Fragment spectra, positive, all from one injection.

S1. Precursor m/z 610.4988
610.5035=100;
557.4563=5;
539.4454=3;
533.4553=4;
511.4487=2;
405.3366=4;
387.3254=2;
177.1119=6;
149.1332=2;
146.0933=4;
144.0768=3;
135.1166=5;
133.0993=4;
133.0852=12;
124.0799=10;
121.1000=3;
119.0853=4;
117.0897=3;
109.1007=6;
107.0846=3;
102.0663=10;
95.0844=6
Ion C36H68NO6+, likely [M+NH4]+ of C36H64O6; structure open. It comes off at 535 s.
Assigned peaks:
610.5035: precursor
557.4563: C36H61O4+ (2 H2O + NH3 lost)
539.4454: C36H59O3+ (H9NO3 lost)
533.4553: C34H61O4+ (C2H7NO2 lost)
511.4487: C35H59O2+ (CH9NO4 lost)
405.3366: C26H45O3+
149.1332: C11H17+
135.1166: C10H15+
133.0993: C10H13+
121.1000: C9H13+
119.0853: C9H11+
117.0897: C6H13O2+
109.1007: C8H13+
107.0846: C8H11+
95.0844: C7H11+

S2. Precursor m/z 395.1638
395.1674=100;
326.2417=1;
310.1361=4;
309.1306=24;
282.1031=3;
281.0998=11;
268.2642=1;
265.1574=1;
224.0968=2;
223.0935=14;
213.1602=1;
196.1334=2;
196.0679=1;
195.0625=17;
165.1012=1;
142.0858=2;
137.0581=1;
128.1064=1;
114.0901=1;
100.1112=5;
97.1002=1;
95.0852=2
Ion C18H28NaO8+, likely [M+Na]+ of C18H28O8; structure open. It comes off at 538 s.
Ranked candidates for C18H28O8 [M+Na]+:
CC1CCCC(=O)OC(C)CC(=O)OC(C)CC(=O)OC(C)CC(=O)O1 (in silico) 15%
not listed 85%
Assigned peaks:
395.1674: precursor
95.0852: C7H11+

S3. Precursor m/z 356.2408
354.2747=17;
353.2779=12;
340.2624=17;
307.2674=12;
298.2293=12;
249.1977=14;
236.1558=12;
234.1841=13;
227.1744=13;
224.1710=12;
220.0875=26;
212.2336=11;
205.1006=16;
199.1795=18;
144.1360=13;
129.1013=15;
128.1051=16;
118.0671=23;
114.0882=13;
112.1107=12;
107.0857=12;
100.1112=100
Low-mass fragments fit 112.1107 C7H14N+, 107.0857 C8H11+, 100.1112 C6H14N+. It comes off at 539 s.

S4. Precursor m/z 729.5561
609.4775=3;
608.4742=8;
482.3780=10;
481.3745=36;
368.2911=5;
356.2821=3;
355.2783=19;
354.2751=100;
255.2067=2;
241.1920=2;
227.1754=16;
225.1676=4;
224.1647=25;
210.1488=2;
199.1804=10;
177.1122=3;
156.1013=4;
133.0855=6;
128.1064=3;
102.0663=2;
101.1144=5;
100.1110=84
Ion C41H73N6O5+, likely [M+H]+ of C41H72N6O5; structure open. Likely class: Carboxylic acids and derivatives. It comes off at 539 s.
Ranked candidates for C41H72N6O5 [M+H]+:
CNC(CC(C)C)C(=O)N(C)C(CC(C)C)C(=O)NC(C(=O)N(C)C(CC(C)C)C(=O)N(C)C(CC(C)C)C(=O)NCCc1ccccc1)C(C)C 6%
CNC(CC(C)C)C(=O)NC(C(=O)N(C)C(CC(C)C)C(=O)N(C)C(CC(C)C)C(=O)N(C)C(CC(C)C)C(=O)NCCc1ccccc1)C(C)C (in silico) 6%
not listed 88%
Assigned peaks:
224.1647: C13H22NO2+
199.1804: C11H23N2O+
156.1013: C8H14NO2+
100.1110: C6H14N+

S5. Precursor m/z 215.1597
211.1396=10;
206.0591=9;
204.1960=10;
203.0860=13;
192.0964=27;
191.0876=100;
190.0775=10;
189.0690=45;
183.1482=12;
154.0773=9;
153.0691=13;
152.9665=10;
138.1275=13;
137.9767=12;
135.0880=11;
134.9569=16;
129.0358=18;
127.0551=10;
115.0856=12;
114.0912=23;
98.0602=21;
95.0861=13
Low-mass fragments fit 138.1275 C9H16N+, 95.0861 C7H11+. It comes off at 547 s.

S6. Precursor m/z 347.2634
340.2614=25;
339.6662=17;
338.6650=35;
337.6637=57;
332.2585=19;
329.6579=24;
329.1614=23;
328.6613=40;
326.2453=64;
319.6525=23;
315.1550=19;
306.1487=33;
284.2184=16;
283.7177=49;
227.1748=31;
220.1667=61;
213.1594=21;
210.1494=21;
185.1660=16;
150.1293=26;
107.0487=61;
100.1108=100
Low-mass fragments fit 100.1108 C6H14N+. It comes off at 548 s.

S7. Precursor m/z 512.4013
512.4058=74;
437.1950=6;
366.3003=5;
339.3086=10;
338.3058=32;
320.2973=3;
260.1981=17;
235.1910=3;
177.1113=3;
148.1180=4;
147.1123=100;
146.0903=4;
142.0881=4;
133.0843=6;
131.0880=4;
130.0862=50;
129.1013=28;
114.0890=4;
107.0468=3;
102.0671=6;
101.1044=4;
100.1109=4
Ion C28H54N3O5+, likely [M+H]+ of C28H53N3O5; structure open. It comes off at 549 s.
Assigned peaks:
512.4058: precursor
366.3003: C22H40NO3+
338.3058: C21H40NO2+
147.1123: C6H15N2O2+
130.0862: C6H12NO2+
129.1013: C6H13N2O+
100.1109: C6H14N+

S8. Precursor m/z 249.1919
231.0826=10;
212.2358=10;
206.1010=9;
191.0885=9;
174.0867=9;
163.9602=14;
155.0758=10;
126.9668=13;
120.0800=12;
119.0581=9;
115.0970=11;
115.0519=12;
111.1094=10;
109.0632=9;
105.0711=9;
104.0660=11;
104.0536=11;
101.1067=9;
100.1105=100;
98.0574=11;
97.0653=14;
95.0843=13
Low-mass fragments fit 101.1067 C5H13N2+, 100.1105 C6H14N+. It comes off at 550 s.

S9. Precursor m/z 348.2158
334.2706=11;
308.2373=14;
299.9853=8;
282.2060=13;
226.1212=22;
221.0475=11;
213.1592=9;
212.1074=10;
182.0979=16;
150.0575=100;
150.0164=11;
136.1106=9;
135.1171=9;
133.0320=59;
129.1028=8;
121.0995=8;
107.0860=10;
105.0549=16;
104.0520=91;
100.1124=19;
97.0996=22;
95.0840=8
Ion C17H34NO4S+, likely [M+H]+ of C17H33NO4S; structure open. Likely class: Carboxylic acids and derivatives. This scan alone may not settle the call. It comes off at 556 s.
Assigned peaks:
282.2060: C16H28NO3+ (CH6OS lost)
182.0979: C10H16NS+
150.0575: C5H12NO2S+
136.1106: C9H14N+
135.1171: C10H15+
133.0320: C5H9O2S+
121.0995: C9H13+
107.0860: C8H11+
104.0520: C4H10NS+
100.1124: C6H14N+
97.0996: C7H13+
95.0840: C7H11+

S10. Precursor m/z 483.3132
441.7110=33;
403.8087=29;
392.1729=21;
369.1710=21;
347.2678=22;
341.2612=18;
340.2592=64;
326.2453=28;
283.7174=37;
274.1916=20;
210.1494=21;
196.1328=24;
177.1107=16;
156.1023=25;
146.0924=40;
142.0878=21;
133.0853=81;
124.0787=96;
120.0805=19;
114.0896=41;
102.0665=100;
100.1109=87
Low-mass fragments fit 100.1109 C6H14N+. It comes off at 557 s.

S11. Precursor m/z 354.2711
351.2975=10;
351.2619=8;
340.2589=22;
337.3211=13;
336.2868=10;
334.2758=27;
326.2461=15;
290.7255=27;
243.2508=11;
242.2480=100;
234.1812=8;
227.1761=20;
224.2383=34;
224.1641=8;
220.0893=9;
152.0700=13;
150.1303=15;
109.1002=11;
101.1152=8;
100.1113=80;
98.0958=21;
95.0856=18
Low-mass fragments fit 100.1113 C6H14N+, 98.0958 C6H12N+, 95.0856 C7H11+. Candidate ion formulas, none certain: C19H36N3O3+ (59% of fragment height). It comes off at 562 s.

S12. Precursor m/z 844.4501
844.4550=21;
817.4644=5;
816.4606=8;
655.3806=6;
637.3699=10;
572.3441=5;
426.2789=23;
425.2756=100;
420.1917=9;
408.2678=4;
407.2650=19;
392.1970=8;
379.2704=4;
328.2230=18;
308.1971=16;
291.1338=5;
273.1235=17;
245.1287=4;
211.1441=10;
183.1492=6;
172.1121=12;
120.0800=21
Ion C45H62N7O9+, likely [M+H]+ of C45H61N7O9; structure open. Likely class: Peptidomimetics. It comes off at 564 s.
Assigned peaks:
844.4550: precursor
816.4606: C44H62N7O8+ (CO lost)
211.1441: C11H19N2O2+
183.1492: C10H19N2O+
172.1121: C12H14N+
120.0800: C8H10N+

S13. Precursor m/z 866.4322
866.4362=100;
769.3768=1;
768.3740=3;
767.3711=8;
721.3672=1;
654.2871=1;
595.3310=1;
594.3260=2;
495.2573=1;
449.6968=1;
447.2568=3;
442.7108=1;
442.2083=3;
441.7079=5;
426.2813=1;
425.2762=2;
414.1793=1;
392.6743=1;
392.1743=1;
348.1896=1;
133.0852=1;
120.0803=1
Ion formula probably C45H61N7NaO9+. This ion alone may not settle the call. It comes off at 564 s.
Assigned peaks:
866.4362: precursor
120.0803: C8H10N+

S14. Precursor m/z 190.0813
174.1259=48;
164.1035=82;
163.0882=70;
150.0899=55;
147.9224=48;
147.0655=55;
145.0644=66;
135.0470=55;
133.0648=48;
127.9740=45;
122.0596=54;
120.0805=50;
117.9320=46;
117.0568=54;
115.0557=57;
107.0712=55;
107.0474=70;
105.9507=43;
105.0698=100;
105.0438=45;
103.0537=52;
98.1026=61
Not annotated. It comes off at 571 s.

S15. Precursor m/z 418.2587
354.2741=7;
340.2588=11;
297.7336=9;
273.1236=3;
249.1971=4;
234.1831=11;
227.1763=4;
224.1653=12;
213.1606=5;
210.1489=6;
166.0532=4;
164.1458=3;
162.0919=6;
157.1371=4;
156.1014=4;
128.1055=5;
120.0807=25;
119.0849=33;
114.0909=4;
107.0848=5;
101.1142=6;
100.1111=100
Low-mass fragments fit 100.1111 C6H14N+. Candidate ion formulas, none certain: C21H40NO5S+ (85% of fragment height); C24H36NO5+ (82% of fragment height). It comes off at 572 s.

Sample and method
Source: Photorhabdus or Xenorhabdus
Acquired on: impact
Preparation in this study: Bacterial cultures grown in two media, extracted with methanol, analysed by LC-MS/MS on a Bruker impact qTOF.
Extract: methanol
Method: Bruker impact qTOF LC-MS/MS
Material: bacterial culture extract
Project: PhotoXeno Thai screen
